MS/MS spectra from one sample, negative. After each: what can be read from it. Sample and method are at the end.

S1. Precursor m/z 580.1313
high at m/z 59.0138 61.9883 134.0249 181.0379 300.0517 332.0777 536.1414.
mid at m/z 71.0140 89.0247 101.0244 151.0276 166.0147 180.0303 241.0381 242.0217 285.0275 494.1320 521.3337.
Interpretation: Tentative composition C25H26NO15-. Collision energy 27.5.
Assigned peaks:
  m/z 536.1414 C24H26NO13-
  m/z 494.1320 C22H24NO12-
  m/z 332.0777 C16H14NO7-
  m/z 300.0517 C15H10NO6-
  m/z 241.0381 C13H7NO4-•
  m/z 181.0379 C8H7NO4-•
  m/z 180.0303 C8H6NO4-
  m/z 166.0147 C7H4NO4-
  m/z 134.0249 C7H4NO2-
  m/z 101.0244 C4H5O3-
  m/z 89.0247 C3H5O3-
  m/z 71.0140 C3H3O2-
  m/z 59.0138 C2H3O2-

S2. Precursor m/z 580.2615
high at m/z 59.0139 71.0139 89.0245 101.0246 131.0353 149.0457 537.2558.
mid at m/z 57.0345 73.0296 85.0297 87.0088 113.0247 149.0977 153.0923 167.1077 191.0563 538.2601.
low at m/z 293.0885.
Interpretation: Tentative composition C25H42NO14-. Collision energy 27.5.
Assigned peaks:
  m/z 537.2558 C24H41O13-
  m/z 293.0885 C11H17O9-
  m/z 191.0563 C7H11O6-
  m/z 167.1077 C10H15O2-
  m/z 153.0923 C9H13O2-
  m/z 149.0977 C10H13O-
  m/z 149.0457 C5H9O5-
  m/z 131.0353 C5H7O4-
  m/z 113.0247 C5H5O3-
  m/z 101.0246 C4H5O3-
  m/z 89.0245 C3H5O3-
  m/z 87.0088 C3H3O3-
  m/z 85.0297 C4H5O2-
  m/z 73.0296 C3H5O2-
  m/z 71.0139 C3H3O2-
  m/z 59.0139 C2H3O2-
  m/z 57.0345 C3H5O-

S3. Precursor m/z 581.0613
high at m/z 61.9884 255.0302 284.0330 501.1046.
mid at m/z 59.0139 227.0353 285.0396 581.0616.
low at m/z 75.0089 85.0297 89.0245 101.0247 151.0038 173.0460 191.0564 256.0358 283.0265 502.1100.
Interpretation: Neutral losses: SO3 to 501.1046. Low-mass fragments fit 59.0139 C2H3O2-. Collision energy 27.5.

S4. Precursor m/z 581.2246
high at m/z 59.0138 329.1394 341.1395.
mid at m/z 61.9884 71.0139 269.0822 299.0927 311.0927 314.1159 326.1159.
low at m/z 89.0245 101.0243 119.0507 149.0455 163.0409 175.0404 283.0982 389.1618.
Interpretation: Tentative composition C28H37O13-. Collision energy 27.5.
Assigned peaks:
  m/z 341.1395 C20H21O5-
  m/z 329.1394 C19H21O5-
  m/z 314.1159 C18H18O5-•
  m/z 311.0927 C18H15O5-
  m/z 299.0927 C17H15O5-
  m/z 269.0822 C16H13O4-
  m/z 89.0245 C3H5O3-
  m/z 71.0139 C3H3O2-
  m/z 59.0138 C2H3O2-

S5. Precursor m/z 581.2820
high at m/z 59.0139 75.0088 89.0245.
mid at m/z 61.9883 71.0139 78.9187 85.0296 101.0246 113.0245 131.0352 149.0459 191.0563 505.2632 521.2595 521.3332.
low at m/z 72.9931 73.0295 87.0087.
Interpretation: Tentative composition C26H45O14-. Collision energy 27.5.
Assigned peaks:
  m/z 521.2595 C24H41O12-
  m/z 191.0563 C7H11O6-
  m/z 149.0459 C5H9O5-
  m/z 131.0352 C5H7O4-
  m/z 113.0245 C5H5O3-
  m/z 101.0246 C4H5O3-
  m/z 89.0245 C3H5O3-
  m/z 85.0296 C4H5O2-
  m/z 75.0088 C2H3O3-
  m/z 73.0295 C3H5O2-
  m/z 72.9931 C2HO3-
  m/z 71.0139 C3H3O2-
  m/z 59.0139 C2H3O2-

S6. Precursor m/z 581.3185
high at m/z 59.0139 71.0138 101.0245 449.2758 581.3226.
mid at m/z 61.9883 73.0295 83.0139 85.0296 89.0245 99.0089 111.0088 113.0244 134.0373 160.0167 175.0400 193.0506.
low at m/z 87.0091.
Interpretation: Neutral losses: C5H8O4 to 449.2758. Ranked ion formulas (unconfirmed): C27H49O13- (96% of fragment height). If C27H49O13-: main product ions: 449.2758 C22H41O9-, 193.0506 C10H9O4-, 175.0400 C10H7O3-, 113.0244 C5H5O3-, 111.0088 C5H3O3-, 101.0245 C4H5O3-, 99.0089 C4H3O3-, 89.0245 C3H5O3-, 87.0091 C3H3O3-, 85.0296 C4H5O2-, 83.0139 C4H3O2-, 73.0295 C3H5O2-, 71.0138 C3H3O2-, 59.0139 C2H3O2-. Collision energy 27.5.

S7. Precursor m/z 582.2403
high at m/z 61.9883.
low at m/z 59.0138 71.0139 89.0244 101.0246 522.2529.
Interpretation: No annotation. Collision energy 27.5.

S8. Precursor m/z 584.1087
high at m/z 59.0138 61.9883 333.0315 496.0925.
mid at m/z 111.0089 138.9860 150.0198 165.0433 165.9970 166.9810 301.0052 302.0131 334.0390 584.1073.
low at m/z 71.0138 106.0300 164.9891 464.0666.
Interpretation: Low-mass fragments fit 111.0089 C5H3O3-, 59.0138 C2H3O2-. Collision energy 27.5.

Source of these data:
Species named by the depositors: Aconitum carmichaelii
MS platform: Q Exactive
Dataset: Reference metabolome of Aconitum carmichaelii, several tissues, redundant spectra removed
